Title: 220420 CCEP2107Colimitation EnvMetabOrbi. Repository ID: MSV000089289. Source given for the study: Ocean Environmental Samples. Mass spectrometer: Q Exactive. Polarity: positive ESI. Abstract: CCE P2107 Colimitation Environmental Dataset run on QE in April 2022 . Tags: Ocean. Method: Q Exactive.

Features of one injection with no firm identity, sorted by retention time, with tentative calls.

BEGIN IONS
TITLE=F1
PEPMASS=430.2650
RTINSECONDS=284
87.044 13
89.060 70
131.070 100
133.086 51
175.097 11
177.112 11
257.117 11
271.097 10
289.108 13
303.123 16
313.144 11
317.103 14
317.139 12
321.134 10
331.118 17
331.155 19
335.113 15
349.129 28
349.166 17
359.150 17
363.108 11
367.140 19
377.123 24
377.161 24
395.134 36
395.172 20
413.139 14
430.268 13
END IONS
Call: Ion formula C18H40NO10+; adduct and structure open. This scan alone may not settle the call. Much of the strong signal is not assigned to this ion.

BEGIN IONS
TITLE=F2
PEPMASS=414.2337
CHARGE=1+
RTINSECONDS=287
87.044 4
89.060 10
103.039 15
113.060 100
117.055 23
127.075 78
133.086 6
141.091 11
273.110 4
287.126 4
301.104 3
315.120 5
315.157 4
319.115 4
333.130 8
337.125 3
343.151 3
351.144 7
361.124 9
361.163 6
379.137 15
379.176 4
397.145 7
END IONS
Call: Tentative composition C17H36NO10+. Confidence 0.52.
Annotated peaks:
  87.044 C4H7O2+
  89.060 C4H9O2+
  103.039 C4H7O3+
  113.060 C6H9O2+
  117.055 C5H9O3+
  127.075 C7H11O2+
  133.086 C6H13O3+
  141.091 C8H13O2+

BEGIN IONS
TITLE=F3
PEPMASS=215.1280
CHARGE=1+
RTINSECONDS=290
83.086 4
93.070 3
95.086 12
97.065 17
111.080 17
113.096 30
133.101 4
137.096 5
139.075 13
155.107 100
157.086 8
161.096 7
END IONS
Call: [M+H]+ of C11H18O4; best candidate, uncertain: 8,10-dioxoundecanoic acid, CC(=O)CC(=O)CCCCCCC(=O)O. Confidence 0.60.
Annotated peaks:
  83.086 C6H11+
  95.086 C7H11+
  97.065 C6H9O+
  111.080 C7H11O+
  113.096 C7H13O+
  137.096 C9H13O+ (loss of C2H6O3)
  139.075 C8H11O2+ (loss of C3H8O2)
  155.107 C9H15O2+ (loss of C2H4O2)
  157.086 C8H13O3+ (loss of C3H6O)
  161.096 C11H13O+ (loss of 3 H2O)
Chance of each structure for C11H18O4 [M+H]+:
  8,10-dioxoundecanoic acid, CC(=O)CC(=O)CCCCCCC(=O)O (60%)
  6,8-dioxononyl acetate, CC(=O)CC(=O)CCCCCOC(C)=O (3%)
  other (37%)

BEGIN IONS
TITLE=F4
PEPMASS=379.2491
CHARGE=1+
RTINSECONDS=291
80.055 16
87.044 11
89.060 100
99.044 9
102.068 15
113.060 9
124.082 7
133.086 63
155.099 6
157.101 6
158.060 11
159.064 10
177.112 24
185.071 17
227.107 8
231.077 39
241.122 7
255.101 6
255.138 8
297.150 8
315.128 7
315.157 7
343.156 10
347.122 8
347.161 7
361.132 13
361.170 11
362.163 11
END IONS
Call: Tentative composition C22H35O5+. Confidence 0.72.
Annotated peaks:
  87.044 C4H7O2+
  99.044 C5H7O2+
  113.060 C6H9O2+
  157.101 C12H13+

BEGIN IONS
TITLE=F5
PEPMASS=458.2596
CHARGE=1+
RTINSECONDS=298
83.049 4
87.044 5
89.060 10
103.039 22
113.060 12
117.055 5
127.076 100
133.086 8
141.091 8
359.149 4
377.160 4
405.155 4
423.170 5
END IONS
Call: Likely formula C19H36O11 ([M+NH4]+, ion C19H40NO11+). Confidence 0.84.
Annotated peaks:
  87.044 C4H7O2+
  89.060 C4H9O2+
  103.039 C4H7O3+
  113.060 C6H9O2+
  117.055 C5H9O3+
  127.076 C7H11O2+
  133.086 C6H13O3+
  141.091 C8H13O2+

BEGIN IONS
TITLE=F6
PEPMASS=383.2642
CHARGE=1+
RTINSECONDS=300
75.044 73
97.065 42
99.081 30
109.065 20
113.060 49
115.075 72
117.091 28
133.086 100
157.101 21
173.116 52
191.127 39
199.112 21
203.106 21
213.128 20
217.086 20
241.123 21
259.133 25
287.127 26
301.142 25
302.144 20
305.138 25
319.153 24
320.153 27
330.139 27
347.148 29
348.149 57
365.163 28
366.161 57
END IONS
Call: Likely formula C18H38O8 ([M+H]+, ion C18H39O8+). Confidence 0.89.
Annotated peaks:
  75.044 C3H7O2+
  97.065 C6H9O+
  99.081 C6H11O+
  109.065 C7H9O+
  113.060 C6H9O2+
  115.075 C6H11O2+
  117.091 C6H13O2+
  133.086 C6H13O3+
  157.101 C12H13+
  173.116 C9H17O3+
  199.112 C14H15O+
  203.106 C13H15O2+

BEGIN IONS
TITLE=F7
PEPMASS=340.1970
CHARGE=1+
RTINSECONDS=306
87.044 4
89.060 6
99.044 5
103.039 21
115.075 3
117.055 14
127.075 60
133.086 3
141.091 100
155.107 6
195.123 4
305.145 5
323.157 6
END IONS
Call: Likely formula C14H26O8 ([M+NH4]+, ion C14H30NO8+). Confidence 0.77.
Annotated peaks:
  87.044 C4H7O2+
  89.060 C4H9O2+
  99.044 C5H7O2+
  103.039 C4H7O3+
  117.055 C5H9O3+
  127.075 C7H11O2+
  141.091 C8H13O2+
  155.107 C9H15O2+

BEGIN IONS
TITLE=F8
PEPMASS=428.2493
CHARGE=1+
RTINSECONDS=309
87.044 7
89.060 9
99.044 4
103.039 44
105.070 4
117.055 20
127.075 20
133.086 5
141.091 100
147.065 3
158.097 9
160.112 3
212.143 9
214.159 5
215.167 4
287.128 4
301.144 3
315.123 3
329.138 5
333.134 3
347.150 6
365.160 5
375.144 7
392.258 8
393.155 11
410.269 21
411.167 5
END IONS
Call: Likely formula C18H34O10 ([M+NH4]+, ion C18H38NO10+). Confidence 0.87.
Annotated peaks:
  87.044 C4H7O2+
  89.060 C4H9O2+
  99.044 C5H7O2+
  103.039 C4H7O3+
  117.055 C5H9O3+
  127.075 C7H11O2+
  133.086 C6H13O3+
  141.091 C8H13O2+
  158.097 C11H12N+
  212.143 C15H18N+
  214.159 C15H20N+

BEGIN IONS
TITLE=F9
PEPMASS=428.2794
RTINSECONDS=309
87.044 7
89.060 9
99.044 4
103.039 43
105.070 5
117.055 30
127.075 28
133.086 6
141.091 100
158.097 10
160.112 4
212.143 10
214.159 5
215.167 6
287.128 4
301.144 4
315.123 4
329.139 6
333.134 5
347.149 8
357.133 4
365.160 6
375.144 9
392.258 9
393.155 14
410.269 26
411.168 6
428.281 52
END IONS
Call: Tentative composition C26H38NO4+. This scan alone may not settle the call. Confidence 0.87.
Annotated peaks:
  87.044 C4H7O2+
  99.044 C5H7O2+
  103.039 C4H7O3+
  105.070 C8H9+
  117.055 C5H9O3+
  127.075 C7H11O2+
  141.091 C8H13O2+
  158.097 C11H12N+
  212.143 C15H18N+
  214.159 C15H20N+
  392.258 C26H34NO2+ (loss of 2 H2O)
  410.269 C26H36NO3+ (loss of H2O)
  428.281 C26H38NO4+ (precursor)

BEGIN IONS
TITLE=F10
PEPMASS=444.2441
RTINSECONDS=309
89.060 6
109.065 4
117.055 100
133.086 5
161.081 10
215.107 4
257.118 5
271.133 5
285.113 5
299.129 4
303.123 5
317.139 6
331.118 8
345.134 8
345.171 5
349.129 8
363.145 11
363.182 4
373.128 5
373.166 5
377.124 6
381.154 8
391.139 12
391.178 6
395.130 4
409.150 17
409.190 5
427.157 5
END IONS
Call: Tentatively COC(=O)COCCOCCOCCOCCOCCOCCOCC(=O)OC or a related isomer (C18H34O11, [M+NH4]+). Confidence 0.52.
Annotated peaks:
  89.060 C4H9O2+
  109.065 C7H9O+
  117.055 C5H9O3+
  133.086 C6H13O3+
  161.081 C7H13O4+
  215.107 C14H15O2+
Chance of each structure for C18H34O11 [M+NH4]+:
  COC(=O)COCCOCCOCCOCCOCCOCCOCC(=O)OC (34%)
  O=C(O)CCOCCOCCOCCOCCOCCOCCOCCC(=O)O (4%)
  other (62%)

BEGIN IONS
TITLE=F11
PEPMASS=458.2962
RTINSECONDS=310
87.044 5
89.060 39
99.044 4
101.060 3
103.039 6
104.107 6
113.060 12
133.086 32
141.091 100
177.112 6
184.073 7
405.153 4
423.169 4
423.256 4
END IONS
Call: Likely formula C20H40O10 ([M+NH4]+, ion C20H44NO10+). Confidence 0.86.
Annotated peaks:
  87.044 C4H7O2+
  89.060 C4H9O2+
  99.044 C5H7O2+
  103.039 C4H7O3+
  113.060 C6H9O2+
  133.086 C6H13O3+
  141.091 C8H13O2+
  177.112 C8H17O4+

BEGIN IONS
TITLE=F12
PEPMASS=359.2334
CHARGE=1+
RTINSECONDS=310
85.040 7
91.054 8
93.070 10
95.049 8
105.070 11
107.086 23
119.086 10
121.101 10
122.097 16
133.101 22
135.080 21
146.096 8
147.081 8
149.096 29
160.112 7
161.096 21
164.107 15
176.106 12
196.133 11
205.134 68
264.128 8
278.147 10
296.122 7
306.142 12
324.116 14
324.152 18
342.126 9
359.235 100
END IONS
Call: Likely formula C21H30N2O3 ([M+H]+, ion C21H31N2O3+). This scan alone may not settle the call. Confidence 0.77.
Annotated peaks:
  85.040 C3H5N2O+
  91.054 C7H7+
  93.070 C7H9+
  95.049 C6H7O+
  105.070 C8H9+
  107.086 C8H11+
  119.086 C9H11+
  121.101 C9H13+
  122.097 C8H12N+
  133.101 C10H13+
  135.080 C9H11O+
  146.096 C10H12N+
  147.081 C10H11O+
  149.096 C10H13O+
  160.112 C11H14N+
  161.096 C11H13O+
  164.107 C10H14NO+
  176.106 C11H14NO+
  196.133 C11H18NO2+
  205.134 C12H17N2O+
  359.235 C21H31N2O3+ (precursor)

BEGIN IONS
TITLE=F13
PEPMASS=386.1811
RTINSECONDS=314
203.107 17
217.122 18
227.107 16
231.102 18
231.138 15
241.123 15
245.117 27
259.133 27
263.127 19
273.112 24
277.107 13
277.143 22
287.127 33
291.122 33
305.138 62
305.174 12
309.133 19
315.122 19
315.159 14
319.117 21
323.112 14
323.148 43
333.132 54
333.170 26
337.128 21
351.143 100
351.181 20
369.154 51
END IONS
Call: Likely formula C18H24O8 ([M+NH4]+, ion C18H28NO8+). Confidence 0.98.
Annotated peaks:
  203.107 C13H15O2+
  217.122 C14H17O2+
  227.107 C15H15O2+
  231.138 C15H19O2+
  241.123 C16H17O2+
  245.117 C15H17O3+
  259.133 C16H19O3+
  263.127 C15H19O4+
  273.112 C16H17O4+
  277.107 C15H17O5+
  277.143 C16H21O4+
  287.127 C17H19O4+ (loss of CH9NO4)
  291.122 C16H19O5+ (loss of C2H9NO3)
  305.138 C17H21O5+ (loss of CH7NO3)
  319.117 C17H19O6+ (loss of CH9NO2)
  323.112 C16H19O7+ (loss of C2H9NO)
  323.148 C17H23O6+ (loss of CH5NO2)
  337.128 C17H21O7+ (loss of CH7NO)
  369.154 C18H25O8+ (loss of NH3)

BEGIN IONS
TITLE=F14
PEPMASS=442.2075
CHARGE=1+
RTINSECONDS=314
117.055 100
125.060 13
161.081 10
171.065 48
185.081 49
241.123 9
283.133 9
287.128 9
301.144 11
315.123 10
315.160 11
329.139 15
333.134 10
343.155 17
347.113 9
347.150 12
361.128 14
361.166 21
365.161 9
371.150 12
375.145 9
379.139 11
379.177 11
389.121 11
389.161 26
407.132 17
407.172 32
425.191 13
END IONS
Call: Tentative composition C21H32NO9+. Confidence 0.72.
Annotated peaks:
  117.055 C5H9O3+
  125.060 C7H9O2+
  161.081 C7H13O4+
  171.065 C8H11O4+
  185.081 C9H13O4+
  241.123 C16H17O2+
  283.133 C18H19O3+
  301.144 C18H21O4+
  315.123 C18H19O5+
  315.160 C19H23O4+
  329.139 C19H21O5+
  333.134 C18H21O6+
  343.155 C20H23O5+ (loss of CH9NO4)
  347.113 C18H19O7+ (loss of C3H13NO2)
  347.150 C19H23O6+ (loss of C2H9NO3)
  361.128 C19H21O7+ (loss of C2H11NO2)
  361.166 C20H25O6+ (loss of CH7NO3)
  365.161 C19H25O7+ (loss of C2H7NO2)
  371.150 C21H23O6+ (loss of H9NO3)
  375.145 C20H23O7+ (loss of CH9NO2)
  379.139 C19H23O8+ (loss of C2H9NO)
  389.161 C21H25O7+ (loss of 2 H2O + NH3)

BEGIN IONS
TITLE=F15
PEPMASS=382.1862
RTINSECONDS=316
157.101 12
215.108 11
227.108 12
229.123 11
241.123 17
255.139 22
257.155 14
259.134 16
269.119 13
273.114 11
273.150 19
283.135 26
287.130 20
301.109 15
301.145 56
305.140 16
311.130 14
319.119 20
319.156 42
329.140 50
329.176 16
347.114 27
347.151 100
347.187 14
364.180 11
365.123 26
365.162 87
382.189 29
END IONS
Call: Ion formula C19H28NO7+; adduct and structure open. This scan alone may not settle the call.

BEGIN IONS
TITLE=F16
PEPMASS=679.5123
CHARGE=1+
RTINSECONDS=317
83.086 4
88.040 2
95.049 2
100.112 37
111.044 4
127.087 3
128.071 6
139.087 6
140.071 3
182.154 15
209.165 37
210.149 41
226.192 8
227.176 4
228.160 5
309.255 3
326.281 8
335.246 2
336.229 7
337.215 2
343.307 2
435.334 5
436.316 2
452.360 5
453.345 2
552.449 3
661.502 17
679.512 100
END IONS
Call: Tentatively O=C1CCCCC(=O)NCCCCCCNC(=O)CCCCC(=O)NCCCCCCNC(=O)CCCCC(=O)NCCCCCCN1 or a related isomer (C36H66N6O6, [M+H]+). Likely class: Lactams. Confidence 0.51.
Annotated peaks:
  83.086 C6H11+
  88.040 C3H6NO2+
  95.049 C6H7O+
  100.112 C6H14N+
  111.044 C6H7O2+
  127.087 C6H11N2O+
  128.071 C6H10NO2+
  139.087 C7H11N2O+
  140.071 C7H10NO2+
  182.154 C11H20NO+
  209.165 C12H21N2O+
  210.149 C12H20NO2+
  226.192 C12H24N3O+
  227.176 C12H23N2O2+
  228.160 C12H22NO3+
  326.281 C18H36N3O2+
  336.229 C18H30N3O3+
  343.307 C18H39N4O2+
  435.334 C24H43N4O3+
  452.360 C24H46N5O3+
  552.449 C30H58N5O4+
  661.502 C36H65N6O5+ (loss of H2O)
  679.512 C36H67N6O6+ (precursor)
Chance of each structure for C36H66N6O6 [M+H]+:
  O=C1CCCCC(=O)NCCCCCCNC(=O)CCCCC(=O)NCCCCCCNC(=O)CCCCC(=O)NCCCCCCN1 (35%)
  other (65%)

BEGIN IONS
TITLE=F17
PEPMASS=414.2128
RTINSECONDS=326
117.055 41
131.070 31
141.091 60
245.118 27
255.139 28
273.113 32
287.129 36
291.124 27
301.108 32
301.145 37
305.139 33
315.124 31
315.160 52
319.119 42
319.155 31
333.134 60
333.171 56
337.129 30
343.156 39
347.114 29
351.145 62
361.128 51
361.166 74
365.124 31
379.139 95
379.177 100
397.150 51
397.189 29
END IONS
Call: Likely formula C20H28O8 ([M+NH4]+, ion C20H32NO8+).

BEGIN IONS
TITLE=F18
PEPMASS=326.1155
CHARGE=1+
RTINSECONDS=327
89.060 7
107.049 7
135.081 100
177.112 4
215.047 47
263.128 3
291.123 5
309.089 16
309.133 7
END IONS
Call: [M+NH4]+ of C15H17O5P; best candidate, uncertain: CC(C)(c1ccc(O)cc1)c1ccc(OP(=O)(O)O)cc1. Confidence 0.53.
Annotated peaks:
  89.060 C4H9O2+
  107.049 C7H7O+
  135.081 C9H11O+
  215.047 C9H12O4P+
  309.089 C15H18O5P+ (loss of NH3)
Chance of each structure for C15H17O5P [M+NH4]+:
  CC(C)(c1ccc(O)cc1)c1ccc(OP(=O)(O)O)cc1 (53%)
  other (47%)

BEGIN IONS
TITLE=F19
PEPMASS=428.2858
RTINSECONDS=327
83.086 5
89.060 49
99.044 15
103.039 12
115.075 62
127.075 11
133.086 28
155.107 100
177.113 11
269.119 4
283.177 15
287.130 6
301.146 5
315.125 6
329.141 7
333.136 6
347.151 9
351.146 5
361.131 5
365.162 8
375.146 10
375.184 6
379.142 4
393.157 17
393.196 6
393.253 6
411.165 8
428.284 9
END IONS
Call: Likely formula C19H38O9 ([M+NH4]+, ion C19H42NO9+). Confidence 0.87.
Annotated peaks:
  83.086 C6H11+
  89.060 C4H9O2+
  99.044 C5H7O2+
  103.039 C4H7O3+
  115.075 C6H11O2+
  127.075 C7H11O2+
  133.086 C6H13O3+
  155.107 C9H15O2+
  177.113 C8H17O4+
  428.284 C19H42NO9+ (precursor)
